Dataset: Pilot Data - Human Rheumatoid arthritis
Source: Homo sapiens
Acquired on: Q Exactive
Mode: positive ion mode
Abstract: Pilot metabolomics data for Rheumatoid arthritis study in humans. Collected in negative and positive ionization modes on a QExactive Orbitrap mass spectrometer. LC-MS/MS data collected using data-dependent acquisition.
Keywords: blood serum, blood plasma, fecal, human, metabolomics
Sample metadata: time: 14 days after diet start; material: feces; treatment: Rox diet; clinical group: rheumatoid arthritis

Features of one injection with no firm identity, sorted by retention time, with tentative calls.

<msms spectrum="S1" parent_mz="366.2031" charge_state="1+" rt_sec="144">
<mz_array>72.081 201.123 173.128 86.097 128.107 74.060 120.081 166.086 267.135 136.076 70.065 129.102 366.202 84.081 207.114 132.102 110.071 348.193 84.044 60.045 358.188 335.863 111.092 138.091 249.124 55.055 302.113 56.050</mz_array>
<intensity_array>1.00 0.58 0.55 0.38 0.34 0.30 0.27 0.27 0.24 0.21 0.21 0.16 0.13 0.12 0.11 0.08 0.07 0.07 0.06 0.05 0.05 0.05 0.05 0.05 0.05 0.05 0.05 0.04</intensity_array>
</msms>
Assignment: Tentatively Thr-Val-Phe, CC(C)C(NC(=O)C(N)C(C)O)C(=O)NC(Cc1ccccc1)C(=O)O or a related isomer (C18H27N3O5, [M+H]+).
Fragment ions: 55.055: C4H7+; 56.050: C3H6N+; 60.045: C2H6NO+; 70.065: C4H8N+; 72.081: C4H10N+; 74.060: C3H8NO+; 84.044: C4H6NO+; 84.081: C5H10N+; 86.097: C5H12N+; 110.071: C5H8N3+; 111.092: C6H11N2+; 120.081: C8H10N+; 128.107: C7H14NO+; 129.102: C6H13N2O+; 132.102: C6H14NO2+; 136.076: C8H10NO+; 138.091: C8H12NO+; 166.086: C9H12NO2+; 173.128: C8H17N2O2+; 201.123: C9H17N2O3+; 249.124: C13H17N2O3+; 267.135: C13H19N2O4+ (C5H9NO lost); 366.202: C18H28N3O5+ precursor
Ranked candidates for C18H27N3O5 [M+H]+: Val-Thr-Phe, CC(C)C(N)C(=O)NC(C(=O)NC(Cc1ccccc1)C(=O)O)C(C)O 26%; Thr-Val-Phe, CC(C)C(NC(=O)C(N)C(C)O)C(=O)NC(Cc1ccccc1)C(=O)O 8%; not listed 66%

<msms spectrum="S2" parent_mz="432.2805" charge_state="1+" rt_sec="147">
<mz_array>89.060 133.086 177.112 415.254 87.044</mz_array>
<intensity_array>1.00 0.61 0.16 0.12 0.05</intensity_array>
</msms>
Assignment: [M+NH4]+ of C18H38O10, probably Nonaethylene glycol, OCCOCCOCCOCCOCCOCCOCCOCCOCCO. Class: Organooxygen compounds.
Fragment ions: 87.044: C4H7O2+; 89.060: C4H9O2+ (*CCOCCO); 133.086: C6H13O3+ (*CCOCCOCCO); 177.112: C8H17O4+ (*CCOCCOCCOCCO); 415.254: C18H39O10+ (NH3 lost)
Ranked candidates for C18H38O10 [M+NH4]+: Nonaethylene glycol, OCCOCCOCCOCCOCCOCCOCCOCCOCCO 88%; not listed 12%

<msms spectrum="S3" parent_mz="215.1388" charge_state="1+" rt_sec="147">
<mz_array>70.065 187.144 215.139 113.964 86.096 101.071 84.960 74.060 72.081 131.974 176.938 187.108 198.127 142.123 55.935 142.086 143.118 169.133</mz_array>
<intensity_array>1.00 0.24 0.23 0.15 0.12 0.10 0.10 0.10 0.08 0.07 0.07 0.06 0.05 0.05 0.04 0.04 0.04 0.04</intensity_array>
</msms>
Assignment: C10H19N2O3+; most likely C10H18N2O3 as [M+H]+. No structure assigned.
Fragment ions: 70.065: C4H8N+; 72.081: C4H10N+; 74.060: C3H8NO+; 86.096: C5H12N+; 101.071: C4H9N2O+; 142.086: C7H12NO2+ (C3H7NO lost); 142.123: C8H16NO+ (C2H3NO2 lost); 143.118: C7H15N2O+ (C3H4O2 lost); 169.133: C9H17N2O+ (CH2O2 lost); 187.108: C8H15N2O3+ (C2H4 lost); 187.144: C9H19N2O2+ (CO lost); 215.139: C10H19N2O3+ precursor

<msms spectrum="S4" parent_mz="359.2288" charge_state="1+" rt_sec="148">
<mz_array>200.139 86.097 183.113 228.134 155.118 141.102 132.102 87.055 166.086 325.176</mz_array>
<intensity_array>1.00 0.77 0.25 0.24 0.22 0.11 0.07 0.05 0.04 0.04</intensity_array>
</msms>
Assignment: Tentatively Asn-Leu-Ile, CCC(C)C(NC(=O)C(CC(C)C)NC(=O)C(N)CC(N)=O)C(=O)O or a related isomer (C16H30N4O5, [M+H]+).
Fragment ions: 86.097: C5H12N+; 87.055: C3H7N2O+; 132.102: C6H14NO2+; 141.102: C7H13N2O+; 155.118: C8H15N2O+; 166.086: C9H12NO2+; 183.113: C9H15N2O2+; 200.139: C9H18N3O2+; 228.134: C10H18N3O3+

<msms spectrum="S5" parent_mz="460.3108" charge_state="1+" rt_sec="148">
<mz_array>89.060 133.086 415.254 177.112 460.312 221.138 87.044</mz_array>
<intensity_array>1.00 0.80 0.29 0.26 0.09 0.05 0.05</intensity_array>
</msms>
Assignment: [M+NH4]+ of C20H42O10; best candidate, uncertain: PEG-10EO, CCOCCOCCOCCOCCOCCOCCOCCOCCOCCO. Class: Organooxygen compounds.
Fragment ions: 87.044: C4H7O2+; 89.060: C4H9O2+; 133.086: C6H13O3+; 177.112: C8H17O4+; 221.138: C10H21O5+; 415.254: C18H39O10+ (C2H7N lost); 460.312: C20H46NO10+ precursor
Ranked candidates for C20H42O10 [M+NH4]+: PEG-10EO, CCOCCOCCOCCOCCOCCOCCOCCOCCOCCO 55%; not listed 45%

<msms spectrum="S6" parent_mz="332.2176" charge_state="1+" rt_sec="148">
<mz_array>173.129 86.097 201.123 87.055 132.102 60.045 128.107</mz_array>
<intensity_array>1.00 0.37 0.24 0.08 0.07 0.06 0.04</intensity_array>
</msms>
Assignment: Tentatively Ser-Ile-Leu, CCC(C)C(NC(=O)C(N)CO)C(=O)NC(CC(C)C)C(=O)O or a related isomer (C15H29N3O5, [M+H]+). Class: Carboxylic acids and derivatives.
Fragment ions: 60.045: C2H6NO+; 86.097: C5H12N+; 87.055: C3H7N2O+; 128.107: C7H14NO+; 132.102: C6H14NO2+; 173.129: C8H17N2O2+; 201.123: C9H17N2O3+
Ranked candidates for C15H29N3O5 [M+H]+: Ser-Ile-Ile, CCC(C)C(NC(=O)C(NC(=O)C(N)CO)C(C)CC)C(=O)O 16%; Ser-Ile-Leu, CCC(C)C(NC(=O)C(N)CO)C(=O)NC(CC(C)C)C(=O)O 10%; Ser-Leu-Leu, CC(C)CC(NC(=O)C(CC(C)C)NC(=O)C(N)CO)C(=O)O 4%; Ser-Leu-Ile, CCC(C)C(NC(=O)C(CC(C)C)NC(=O)C(N)CO)C(=O)O 4%; not listed 66%

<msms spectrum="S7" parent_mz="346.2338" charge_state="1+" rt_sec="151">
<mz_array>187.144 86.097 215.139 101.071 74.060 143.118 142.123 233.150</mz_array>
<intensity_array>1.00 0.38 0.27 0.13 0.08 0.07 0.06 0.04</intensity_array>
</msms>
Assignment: Tentatively Thr-Leu-Ile, CCC(C)C(NC(=O)C(CC(C)C)NC(=O)C(N)C(C)O)C(=O)O or a related isomer (C16H31N3O5, [M+H]+).
Fragment ions: 74.060: C3H8NO+; 86.097: C5H12N+; 101.071: C4H9N2O+; 142.123: C8H16NO+; 143.118: C7H15N2O+; 187.144: C9H19N2O2+; 215.139: C10H19N2O3+; 233.150: C10H21N2O4+
Ranked candidates for C16H31N3O5 [M+H]+: Thr-Ile-Ile, CCC(C)C(NC(=O)C(NC(=O)C(N)C(C)O)C(C)CC)C(=O)O 13%; Thr-Ile-Leu, CCC(C)C(NC(=O)C(N)C(C)O)C(=O)NC(CC(C)C)C(=O)O 7%; Thr-Leu-Ile, CCC(C)C(NC(=O)C(CC(C)C)NC(=O)C(N)C(C)O)C(=O)O 5%; not listed 75%

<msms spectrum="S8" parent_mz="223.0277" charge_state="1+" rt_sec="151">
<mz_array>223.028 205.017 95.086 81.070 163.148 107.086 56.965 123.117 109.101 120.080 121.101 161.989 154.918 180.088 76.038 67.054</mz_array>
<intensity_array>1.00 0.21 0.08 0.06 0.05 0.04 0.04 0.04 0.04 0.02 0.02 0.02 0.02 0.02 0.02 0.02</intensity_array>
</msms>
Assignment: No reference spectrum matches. Formula candidates: C7H11O6S+ (score 0.17, explains 38%). Neutral losses: H2O to 205.017. Small ions: 81.070 C6H9+, 67.054 C5H7+.

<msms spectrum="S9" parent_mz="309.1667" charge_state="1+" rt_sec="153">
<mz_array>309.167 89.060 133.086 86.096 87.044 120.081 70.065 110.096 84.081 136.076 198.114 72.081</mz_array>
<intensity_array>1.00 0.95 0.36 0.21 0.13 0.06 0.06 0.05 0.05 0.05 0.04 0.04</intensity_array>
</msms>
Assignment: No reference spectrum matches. No formula scored well. Small ions: 136.076 C8H10NO+, 133.086 C6H13O3+, 120.081 C8H10N+, 110.096 C7H12N+, 89.060 C4H9O2+, 87.044 C4H7O2+, 86.096 C5H12N+, 84.081 C5H10N+, 70.065 C4H8N+. Commonly read as 133.086 (polyethylene glycol unit), 89.060 (polyethylene glycol unit), 86.096 (leucine or isoleucine immonium), though other structures fit.

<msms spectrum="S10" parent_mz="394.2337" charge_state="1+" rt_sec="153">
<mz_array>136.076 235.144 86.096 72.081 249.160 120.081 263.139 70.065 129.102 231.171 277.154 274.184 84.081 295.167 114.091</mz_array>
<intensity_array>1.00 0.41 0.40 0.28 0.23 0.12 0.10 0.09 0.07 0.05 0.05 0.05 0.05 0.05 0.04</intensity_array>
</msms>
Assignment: C20H32N3O5+; most likely C20H31N3O5 as [M+H]+. No structure assigned.
Fragment ions: 70.065: C4H8N+; 72.081: C4H10N+; 84.081: C5H10N+; 86.096: C5H12N+; 114.091: C6H12NO+; 120.081: C8H10N+; 129.102: C6H13N2O+; 136.076: C8H10NO+; 231.171: C11H23N2O3+; 235.144: C13H19N2O2+; 249.160: C14H21N2O2+; 263.139: C14H19N2O3+; 277.154: C15H21N2O3+
Ranked candidates for C20H31N3O5 [M+H]+: Tyr-Val-Leu, CC(C)CC(NC(=O)C(NC(=O)C(N)Cc1ccc(O)cc1)C(C)C)C(=O)O 7%; Val-Tyr-Ile, CCC(C)C(NC(=O)C(Cc1ccc(O)cc1)NC(=O)C(N)C(C)C)C(=O)O 3%; not listed 90%

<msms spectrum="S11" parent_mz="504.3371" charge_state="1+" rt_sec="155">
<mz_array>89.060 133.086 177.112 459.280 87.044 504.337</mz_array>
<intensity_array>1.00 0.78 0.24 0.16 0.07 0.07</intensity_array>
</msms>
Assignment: [M+NH4]+ of C22H46O11; best candidate, uncertain: CCOCCOCCOCCOCCOCCOCCOCCOCCOCCOCCO. Class: Organooxygen compounds.
Fragment ions: 87.044: C4H7O2+; 89.060: C4H9O2+; 133.086: C6H13O3+; 177.112: C8H17O4+; 459.280: C20H43O11+ (C2H7N lost); 504.337: C22H50NO11+ precursor
Ranked candidates for C22H46O11 [M+NH4]+: CCOCCOCCOCCOCCOCCOCCOCCOCCOCCOCCO 64%; OCCOCCOCCOCCOCCCCOCCOCCOCCOCCOCCO 3%; not listed 33%

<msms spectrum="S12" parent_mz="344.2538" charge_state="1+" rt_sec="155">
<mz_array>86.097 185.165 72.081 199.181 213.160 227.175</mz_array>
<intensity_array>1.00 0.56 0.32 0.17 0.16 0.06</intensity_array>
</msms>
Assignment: Tentatively Val-Leu-Ile, CCC(C)C(NC(=O)C(CC(C)C)NC(=O)C(N)C(C)C)C(=O)O or a related isomer (C17H33N3O4, [M+H]+).
Fragment ions: 72.081: C4H10N+; 86.097: C5H12N+; 185.165: C10H21N2O+; 199.181: C11H23N2O+; 213.160: C11H21N2O2+; 227.175: C12H23N2O2+

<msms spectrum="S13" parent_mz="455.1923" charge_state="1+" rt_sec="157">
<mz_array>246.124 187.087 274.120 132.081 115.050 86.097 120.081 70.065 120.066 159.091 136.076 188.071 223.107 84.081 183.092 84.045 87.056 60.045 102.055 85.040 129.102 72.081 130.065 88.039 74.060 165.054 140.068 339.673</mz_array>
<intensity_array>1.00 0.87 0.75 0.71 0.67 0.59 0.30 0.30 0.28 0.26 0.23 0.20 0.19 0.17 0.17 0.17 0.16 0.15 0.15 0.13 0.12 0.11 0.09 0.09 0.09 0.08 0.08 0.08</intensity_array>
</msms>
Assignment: [M+H]+ of C23H26N4O6; probably NC(CO)C(=O)NC(Cc1c[nH]c2ccccc12)C(=O)NC(Cc1ccc(O)cc1)C(=O)O or a near isomer.
Fragment ions: 60.045: C2H6NO+; 70.065: C4H8N+; 72.081: C4H10N+; 74.060: C3H8NO+; 84.045: C4H6NO+; 84.081: C5H10N+; 85.040: C3H5N2O+; 86.097: C5H12N+; 87.056: C3H7N2O+; 88.039: C3H6NO2+; 102.055: C4H8NO2+; 115.050: C4H7N2O2+; 120.066: C4H10NO3+; 120.081: C8H10N+; 129.102: C6H13N2O+; 130.065: C9H8N+; 132.081: C9H10N+; 136.076: C8H10NO+; 159.091: C10H11N2+; 165.054: C9H9O3+; 183.092: C12H11N2+; 187.087: C11H11N2O+; 188.071: C11H10NO2+; 223.107: C11H15N2O3+; 246.124: C13H16N3O2+
Ranked candidates for C23H26N4O6 [M+H]+: NC(CO)C(=O)NC(Cc1c[nH]c2ccccc12)C(=O)NC(Cc1ccc(O)cc1)C(=O)O 77%; not listed 23%

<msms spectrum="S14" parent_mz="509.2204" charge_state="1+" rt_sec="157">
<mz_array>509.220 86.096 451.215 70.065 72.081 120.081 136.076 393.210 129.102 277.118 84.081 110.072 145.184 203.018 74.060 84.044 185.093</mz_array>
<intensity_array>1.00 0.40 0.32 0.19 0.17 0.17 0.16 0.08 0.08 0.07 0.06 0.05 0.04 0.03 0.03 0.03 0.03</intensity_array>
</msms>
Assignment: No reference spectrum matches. No formula scored well. Small ions: 136.076 C8H10NO+, 129.102 C6H13N2O+, 120.081 C8H10N+, 110.072 C5H8N3+, 86.096 C5H12N+, 84.081 C5H10N+, 84.044 C4H6NO+, 74.060 C3H8NO+, 72.081 C4H10N+, 70.065 C4H8N+. Commonly read as 136.076 (tyrosine immonium), 120.081 (phenylalanine immonium), 86.096 (leucine or isoleucine immonium), though other structures fit.

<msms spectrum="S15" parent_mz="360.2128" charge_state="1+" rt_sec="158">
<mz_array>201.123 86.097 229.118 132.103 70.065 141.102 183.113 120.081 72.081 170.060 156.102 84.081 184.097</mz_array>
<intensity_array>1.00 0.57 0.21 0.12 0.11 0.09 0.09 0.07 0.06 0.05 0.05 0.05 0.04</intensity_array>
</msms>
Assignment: Tentatively Asp-Leu-Ile, CCC(C)C(NC(=O)C(CC(C)C)NC(=O)C(N)CC(=O)O)C(=O)O or a related isomer (C16H29N3O6, [M+H]+).
Fragment ions: 70.065: C4H8N+; 72.081: C4H10N+; 84.081: C5H10N+; 86.097: C5H12N+; 120.081: C8H10N+; 132.103: C6H14NO2+; 141.102: C7H13N2O+; 156.102: C8H14NO2+; 170.060: C11H8NO+; 183.113: C9H15N2O2+; 184.097: C9H14NO3+; 201.123: C9H17N2O3+; 229.118: C10H17N2O4+
Ranked candidates for C16H29N3O6 [M+H]+: Asp-Ile-Ile, CCC(C)C(NC(=O)C(NC(=O)C(N)CC(=O)O)C(C)CC)C(=O)O 11%; Asp-Leu-Ile, CCC(C)C(NC(=O)C(CC(C)C)NC(=O)C(N)CC(=O)O)C(=O)O 8%; Asp-Leu-Leu, CC(C)CC(NC(=O)C(CC(C)C)NC(=O)C(N)CC(=O)O)C(=O)O 7%; Asp-Ile-Leu, CCC(C)C(NC(=O)C(N)CC(=O)O)C(=O)NC(CC(C)C)C(=O)O 7%; not listed 67%

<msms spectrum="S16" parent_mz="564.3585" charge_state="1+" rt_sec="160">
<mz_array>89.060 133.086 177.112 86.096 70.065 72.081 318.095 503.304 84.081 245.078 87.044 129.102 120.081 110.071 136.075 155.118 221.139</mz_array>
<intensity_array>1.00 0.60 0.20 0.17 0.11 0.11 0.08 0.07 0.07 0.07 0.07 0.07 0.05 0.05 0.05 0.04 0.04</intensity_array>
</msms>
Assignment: [M+NH4]+ of C24H50O13, probably dodecaethylene glycol, OCCOCCOCCOCCOCCOCCOCCOCCOCCOCCOCCOCCO.
Fragment ions: 87.044: C4H7O2+; 89.060: C4H9O2+ (*CCOCCO); 133.086: C6H13O3+ (*CCOCCOCCO); 177.112: C8H17O4+ (*CCOCCOCCOCCO); 221.139: C10H21O5+ (*CCOCCOCCOCCOCCO)
Ranked candidates for C24H50O13 [M+NH4]+: dodecaethylene glycol, OCCOCCOCCOCCOCCOCCOCCOCCOCCOCCOCCOCCO 74%; not listed 26%

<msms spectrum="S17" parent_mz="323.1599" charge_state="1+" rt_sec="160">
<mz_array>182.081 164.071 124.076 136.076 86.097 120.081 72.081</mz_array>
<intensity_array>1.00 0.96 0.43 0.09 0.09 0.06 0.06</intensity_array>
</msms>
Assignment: Tentative composition C16H23N2O5+.
Fragment ions: 72.081: C4H10N+; 86.097: C5H12N+; 120.081: C8H10N+; 124.076: C7H10NO+; 136.076: C8H10NO+; 164.071: C9H10NO2+; 182.081: C9H12NO3+

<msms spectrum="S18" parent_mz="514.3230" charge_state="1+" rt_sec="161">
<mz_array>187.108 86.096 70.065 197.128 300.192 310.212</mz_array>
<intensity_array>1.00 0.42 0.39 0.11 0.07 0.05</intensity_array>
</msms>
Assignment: Tentative composition C24H44N5O7+.
Fragment ions: 70.065: C4H8N+; 86.096: C5H12N+; 187.108: C8H15N2O3+; 197.128: C10H17N2O2+; 300.192: C14H26N3O4+; 310.212: C16H28N3O3+

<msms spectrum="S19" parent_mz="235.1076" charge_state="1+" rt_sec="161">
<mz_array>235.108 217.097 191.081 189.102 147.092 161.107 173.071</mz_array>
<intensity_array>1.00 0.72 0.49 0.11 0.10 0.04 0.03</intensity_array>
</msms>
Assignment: [M+H]+ of C12H14N2O3; best candidate, uncertain: 4-(2-hydroxyethyl)-6,7-dimethyl-1H-quinoxaline-2,3-dione, Cc1cc2[nH]c(=O)c(=O)n(CCO)c2cc1C.
Fragment ions: 147.092: C9H11N2+ (C3H4O3 lost); 161.107: C10H13N2+ (C2H2O3 lost); 173.071: C10H9N2O+ (C2H6O2 lost); 189.102: C11H13N2O+ (CH2O2 lost); 191.081: C10H11N2O2+ (C2H4O lost); 217.097: C12H13N2O2+ (H2O lost); 235.108: C12H15N2O3+ precursor
Ranked candidates for C12H14N2O3 [M+H]+: 4-(2-hydroxyethyl)-6,7-dimethyl-1H-quinoxaline-2,3-dione, Cc1cc2[nH]c(=O)c(=O)n(CCO)c2cc1C 56%; not listed 44%
